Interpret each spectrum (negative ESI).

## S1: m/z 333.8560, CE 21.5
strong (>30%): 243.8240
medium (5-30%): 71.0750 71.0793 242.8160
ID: Likely inorganic or metal-containing ion. Confidence 0.80. It comes off at 23.4 min.

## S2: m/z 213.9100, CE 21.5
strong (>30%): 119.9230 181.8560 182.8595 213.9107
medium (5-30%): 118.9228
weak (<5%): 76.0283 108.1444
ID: Likely inorganic or metal-containing ion. Confidence 0.80. It comes off at 35.4 min.

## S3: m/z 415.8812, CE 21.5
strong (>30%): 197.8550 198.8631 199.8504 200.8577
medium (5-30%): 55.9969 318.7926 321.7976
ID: Likely inorganic or metal-containing ion. Confidence 0.80. It comes off at 40.5 min.

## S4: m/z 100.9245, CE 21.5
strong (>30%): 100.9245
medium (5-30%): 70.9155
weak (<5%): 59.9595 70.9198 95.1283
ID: Likely inorganic or metal-containing ion. Confidence 0.65. The spectrum may be mixed. It comes off at 20.5 min.

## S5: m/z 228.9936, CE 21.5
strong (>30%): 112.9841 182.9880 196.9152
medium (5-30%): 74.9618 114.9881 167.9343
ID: Best ion formula, uncertain: C4H3F6O4-. This ion alone may not settle the call. The spectrum may be mixed. It comes off at 27.2 min.

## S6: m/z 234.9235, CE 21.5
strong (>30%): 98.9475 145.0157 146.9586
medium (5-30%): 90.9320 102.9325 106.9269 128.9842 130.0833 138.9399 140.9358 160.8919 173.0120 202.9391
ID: Likely inorganic or metal-containing ion. Confidence 0.80. The spectrum may be mixed. It comes off at 26.0 min.

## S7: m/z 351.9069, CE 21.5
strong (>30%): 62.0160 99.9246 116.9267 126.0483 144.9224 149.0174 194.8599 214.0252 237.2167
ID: Likely inorganic or metal-containing ion. This scan alone may not settle the call. Confidence 0.78. It comes off at 39.5 min.

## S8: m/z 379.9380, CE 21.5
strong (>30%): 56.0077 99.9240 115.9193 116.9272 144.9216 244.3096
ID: Likely inorganic or metal-containing ion. Confidence 0.80. It comes off at 40.1 min.

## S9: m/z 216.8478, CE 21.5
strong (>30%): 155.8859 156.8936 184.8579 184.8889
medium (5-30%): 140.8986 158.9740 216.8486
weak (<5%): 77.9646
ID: Likely inorganic or metal-containing ion. Confidence 0.80. The spectrum may be mixed. It comes off at 33.3 min.

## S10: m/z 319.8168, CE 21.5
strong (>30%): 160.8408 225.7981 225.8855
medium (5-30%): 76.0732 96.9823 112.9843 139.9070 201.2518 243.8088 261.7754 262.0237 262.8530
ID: Likely inorganic or metal-containing ion. Confidence 0.80. It comes off at 30.0 min.

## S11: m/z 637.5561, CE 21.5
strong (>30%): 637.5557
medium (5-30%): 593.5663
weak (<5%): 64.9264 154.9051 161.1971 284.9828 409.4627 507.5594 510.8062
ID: Likely inorganic or metal-containing ion. Confidence 0.65. It comes off at 22.6 min.

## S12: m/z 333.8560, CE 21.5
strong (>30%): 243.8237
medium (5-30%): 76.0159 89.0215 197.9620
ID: Likely inorganic or metal-containing ion. Confidence 0.65. It comes off at 35.0 min.

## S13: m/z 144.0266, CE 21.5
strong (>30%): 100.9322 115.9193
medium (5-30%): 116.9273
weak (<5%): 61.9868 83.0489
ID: Likely inorganic or metal-containing ion. Confidence 0.80. It comes off at 26.0 min.

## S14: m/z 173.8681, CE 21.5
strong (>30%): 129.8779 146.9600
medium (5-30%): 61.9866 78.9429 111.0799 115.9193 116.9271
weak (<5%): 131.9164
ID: Likely inorganic or metal-containing ion. Confidence 0.80. It comes off at 25.9 min.

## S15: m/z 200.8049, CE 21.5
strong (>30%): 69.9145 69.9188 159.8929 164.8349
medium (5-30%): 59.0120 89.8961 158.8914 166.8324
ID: Likely inorganic or metal-containing ion. Confidence 0.65. The spectrum may be mixed. It comes off at 31.9 min.

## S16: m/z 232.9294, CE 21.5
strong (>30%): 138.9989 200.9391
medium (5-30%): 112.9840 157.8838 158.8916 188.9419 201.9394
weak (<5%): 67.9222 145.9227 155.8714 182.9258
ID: Likely inorganic or metal-containing ion. Confidence 0.80. The spectrum may be mixed. It comes off at 38.3 min.

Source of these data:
Species: Solanum lycopersicum
Mass spectrometer: Thermo Q Exactive Plus Orbitrap
Study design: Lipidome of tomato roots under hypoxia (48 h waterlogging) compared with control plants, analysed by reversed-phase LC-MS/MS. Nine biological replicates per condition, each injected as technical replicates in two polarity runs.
Material: roots
Strain: Moneymaker
Extract: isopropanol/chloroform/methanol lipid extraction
Treatment: hypoxia (48 h waterlogging)
Method: C30 reversed phase, negative mode
Study: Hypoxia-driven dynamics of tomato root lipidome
